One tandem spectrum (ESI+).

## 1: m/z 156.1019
56.0503 10 C3H6N+
57.0343 15 C3H5O+ (C5H9NO lost)
57.0706 100 C4H9+ (C4H5NO2 lost)
82.0293 4 C4H4NO+ (C4H10O lost)
83.0129 3
96.0448 12 C5H6NO+ (C3H8O lost)
100.1127 9 C6H14N+ (C2O2 lost)
114.0549 4 C5H8NO2+ (C3H6 lost)
141.0692 3
156.1024 9 C8H14NO2+ (precursor)
Annotation: C8H14NO2+; most likely C8H13NO2 as [M+H]+. No structure assigned. Eluted at 361 s.

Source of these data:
Source given for the study: environmental samples
Mass spectrometer: Q Exactive HF
Preparation in this study: Solid phase extraction of river water on C18, HLB or PPL cartridges; analysis by LC-MS/MS on a Q Exactive HF.
Study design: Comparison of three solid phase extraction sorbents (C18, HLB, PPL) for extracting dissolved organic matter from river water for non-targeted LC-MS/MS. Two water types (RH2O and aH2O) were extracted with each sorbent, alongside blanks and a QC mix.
Extract: C18 solid phase extraction
Material: river water dissolved organic matter
Project: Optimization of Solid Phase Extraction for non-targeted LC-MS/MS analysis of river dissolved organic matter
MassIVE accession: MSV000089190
